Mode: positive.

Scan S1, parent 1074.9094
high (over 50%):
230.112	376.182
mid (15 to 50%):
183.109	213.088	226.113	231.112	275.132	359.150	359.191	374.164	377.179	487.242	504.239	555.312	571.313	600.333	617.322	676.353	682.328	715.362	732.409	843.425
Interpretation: No confident formula. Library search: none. Retention time: 7.7 min.

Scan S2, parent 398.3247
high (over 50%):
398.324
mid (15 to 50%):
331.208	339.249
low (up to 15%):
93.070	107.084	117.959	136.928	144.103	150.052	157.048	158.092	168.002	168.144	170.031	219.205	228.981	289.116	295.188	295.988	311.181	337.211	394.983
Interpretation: Best ion formula, uncertain: C23H44NO4+. This scan alone may not settle the call. Retention time: 8.7 min.

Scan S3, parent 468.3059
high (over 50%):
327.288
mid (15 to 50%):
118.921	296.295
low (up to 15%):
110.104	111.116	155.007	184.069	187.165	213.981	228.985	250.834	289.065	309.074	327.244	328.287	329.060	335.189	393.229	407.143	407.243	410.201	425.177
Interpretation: Best ion formula, uncertain: C22H47NO7P+. Likely class: Glycerophospholipids. Retention time: 9.0 min.
Assigned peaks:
111.116 = C8H15+
296.295 = C19H38NO+
327.288 = C20H39O3+

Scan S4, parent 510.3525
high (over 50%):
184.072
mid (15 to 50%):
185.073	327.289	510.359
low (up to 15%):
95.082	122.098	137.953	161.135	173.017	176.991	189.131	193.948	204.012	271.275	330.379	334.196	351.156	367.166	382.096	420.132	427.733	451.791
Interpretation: Best ion formula, uncertain: C25H53NO7P+. Retention time: 9.0 min.
Assigned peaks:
184.072 = C5H15NO4P+
327.289 = C20H39O3+
510.359 = precursor

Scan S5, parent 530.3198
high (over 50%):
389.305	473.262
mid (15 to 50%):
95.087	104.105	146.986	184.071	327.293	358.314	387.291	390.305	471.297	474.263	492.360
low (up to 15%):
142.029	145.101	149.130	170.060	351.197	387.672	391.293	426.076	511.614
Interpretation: Best ion formula, uncertain: C27H49NO7P+. This scan alone may not settle the call. Retention time: 9.0 min.

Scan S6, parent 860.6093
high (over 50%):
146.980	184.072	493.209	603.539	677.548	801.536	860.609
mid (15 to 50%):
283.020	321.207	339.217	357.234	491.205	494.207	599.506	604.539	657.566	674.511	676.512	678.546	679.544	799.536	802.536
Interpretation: Best ion formula, uncertain: C50H87NO8P+. This scan alone may not settle the call. Retention time: 11.6 min.
Assigned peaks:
184.072 = C5H15NO4P+
321.207 = C22H27NO+•
339.217 = C19H31O5+
491.205 = C25H34NO7P+•
494.207 = C25H35O8P+•
599.506 = C42H65NO+•
674.511 = C37H73NO7P+
678.546 = C44H72NO4+
801.536 = C47H78O8P+
802.536 = C46H77NO8P+
860.609 = precursor

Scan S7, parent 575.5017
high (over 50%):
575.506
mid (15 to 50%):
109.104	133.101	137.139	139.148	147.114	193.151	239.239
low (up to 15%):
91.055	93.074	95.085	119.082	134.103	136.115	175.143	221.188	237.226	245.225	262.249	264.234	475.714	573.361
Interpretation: Fragments with one fitting formula: 139.148 C10H19+, 133.101 C10H13+, 95.085 C7H11+. No confident formula. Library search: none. Retention time: 14.4 min.

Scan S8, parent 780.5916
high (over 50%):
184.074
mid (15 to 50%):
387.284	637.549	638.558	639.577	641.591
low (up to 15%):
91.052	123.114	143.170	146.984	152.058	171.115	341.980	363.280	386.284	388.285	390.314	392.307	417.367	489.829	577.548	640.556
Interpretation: Best ion formula, uncertain: C45H83NO7P+. This scan alone may not settle the call. Retention time: 14.4 min.
Assigned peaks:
146.984 = C4H4O4P+
184.074 = C12H10NO+
386.284 = C28H36N+
388.285 = C24H38NO3+
638.558 = C39H77NO3P+

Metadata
Organism or sample type: Mus musculus
Mass spectrometer: maXis
Preparation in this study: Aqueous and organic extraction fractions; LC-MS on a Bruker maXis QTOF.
Sample: extract: aqueous
Project: Mouse dataset
